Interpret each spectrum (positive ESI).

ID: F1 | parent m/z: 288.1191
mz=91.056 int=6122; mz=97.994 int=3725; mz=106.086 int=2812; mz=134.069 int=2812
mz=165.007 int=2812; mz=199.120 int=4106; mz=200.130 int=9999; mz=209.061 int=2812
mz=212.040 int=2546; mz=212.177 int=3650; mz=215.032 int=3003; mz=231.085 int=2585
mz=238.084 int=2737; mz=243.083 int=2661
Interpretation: Small ions: 106.086 C4H12NO2+. No formula scored well. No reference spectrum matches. Elutes at 343 s.

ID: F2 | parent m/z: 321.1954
mz=91.055 int=1239 = C7H7+; mz=121.065 int=9999 = C8H9O+; mz=122.067 int=1927; mz=131.066 int=512
mz=146.027 int=506; mz=160.060 int=487; mz=179.011 int=449; mz=198.907 int=487
mz=199.121 int=1207 = C13H15N2+; mz=200.132 int=518; mz=230.143 int=1087; mz=260.746 int=493
mz=302.156 int=638; mz=321.197 int=6157 = C21H25N2O+ (precursor)
Interpretation: Best ion formula, uncertain: C21H25N2O+. Elutes at 353 s.

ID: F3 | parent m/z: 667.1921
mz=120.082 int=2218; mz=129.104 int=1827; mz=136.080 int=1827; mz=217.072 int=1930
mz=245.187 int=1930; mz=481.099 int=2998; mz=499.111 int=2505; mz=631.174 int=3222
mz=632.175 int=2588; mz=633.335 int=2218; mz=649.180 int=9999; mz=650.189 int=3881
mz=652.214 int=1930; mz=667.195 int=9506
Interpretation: Precursor loses H2O to 649.180, 2 H2O to 631.174. Small ions: 129.104 C6H13N2O+. No formula scored well. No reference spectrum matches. Elutes at 292 s.

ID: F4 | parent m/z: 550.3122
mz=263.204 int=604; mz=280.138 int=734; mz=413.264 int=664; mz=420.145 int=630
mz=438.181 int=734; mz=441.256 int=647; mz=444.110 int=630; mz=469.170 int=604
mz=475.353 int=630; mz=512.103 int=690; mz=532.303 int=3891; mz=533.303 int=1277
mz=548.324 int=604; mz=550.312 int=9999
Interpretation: Composition C31H45NNaO6+; not identified further. This ion alone may not settle the call. Elutes at 494 s.

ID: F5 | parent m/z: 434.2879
mz=107.086 int=3628 = C8H11+; mz=123.118 int=1411 = C9H15+; mz=136.040 int=9999 = C7H6NO2+; mz=137.040 int=1511
mz=141.130 int=2002; mz=151.075 int=6386 = C9H11O2+; mz=152.079 int=1284; mz=154.051 int=5615 = C7H8NO3+
mz=163.076 int=1335 = C10H11O2+; mz=203.109 int=1814 = C13H15O2+; mz=215.050 int=1763; mz=271.124 int=1423
mz=355.218 int=1864; mz=373.189 int=1712
Interpretation: Best ion formula, uncertain: C25H40NO5+. Elutes at 656 s.
Ranked candidates for C25H39NO5 [M+H]+: 0.22 3-Nitrobenzyl 3-oxooctadecanoate, CCCCCCCCCCCCCCCC(=O)CC(=O)OCc1cccc([N+](=O)[O-])c1 | 0.78 none of these

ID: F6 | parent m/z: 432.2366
mz=107.086 int=3703 = C8H11+; mz=117.072 int=829; mz=119.087 int=9999 = C9H11+; mz=120.087 int=1200
mz=133.064 int=813 = C9H9O+; mz=135.082 int=7421 = C9H11O+; mz=145.102 int=934 = C11H13+; mz=146.105 int=749
mz=157.107 int=1087; mz=159.113 int=910; mz=271.203 int=974 = C19H27O+; mz=287.198 int=910 = C19H27O2+
mz=288.199 int=757 = C18H26NO2+; mz=395.296 int=1505
Interpretation: Best ion formula, uncertain: C24H34NO6+. Elutes at 486 s.

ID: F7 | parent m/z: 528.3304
mz=135.118 int=2439 = C10H15+; mz=147.118 int=3088 = C11H15+; mz=165.095 int=2998; mz=201.167 int=2348
mz=213.167 int=2281; mz=239.172 int=2551; mz=262.099 int=2527; mz=321.254 int=2707
mz=327.172 int=2259; mz=330.174 int=2348; mz=339.265 int=5122 = C24H35O+; mz=382.195 int=2527
mz=492.310 int=9999 = C31H42NO4+; mz=493.314 int=5590
Interpretation: C31H46NO6+; most likely C31H45NO6 as [M+H]+. No structure assigned. This scan alone may not settle the call. Elutes at 561 s.
Ranked candidates for C31H45NO6 [M+H]+: 0.16 CC(CCC(=O)Nc1ccc(O)c(C(=O)O)c1)C1CCC2C3CCC4CC(O)CCC4(C)C3CC(O)C12C (in silico) | 0.05 CC(CCC(=O)Nc1ccc(O)c(C(=O)O)c1)C1CCC2C3C(O)CC4CC(O)CCC4(C)C3CCC12C | 0.79 none of these

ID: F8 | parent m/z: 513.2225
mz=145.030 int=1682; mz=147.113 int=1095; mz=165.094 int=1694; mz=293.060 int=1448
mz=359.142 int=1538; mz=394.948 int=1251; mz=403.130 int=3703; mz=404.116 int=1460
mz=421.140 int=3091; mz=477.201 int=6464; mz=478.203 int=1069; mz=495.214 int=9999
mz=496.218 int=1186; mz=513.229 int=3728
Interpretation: Precursor loses H2O to 495.214, 2 H2O to 477.201. Ranked ion formulas (unconfirmed): C27H32F2N4O2P+ (score 0.10, explains 96%). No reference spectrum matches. Elutes at 398 s.

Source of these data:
Organism or sample type: Homo sapiens
MS platform: maXis
Study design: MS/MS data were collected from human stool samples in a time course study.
Method: maXis instrument, MS/MS
Material: stool
Data set: Human Stool Study from Human Stool
Keywords: Human, Time Course, Stool
MassIVE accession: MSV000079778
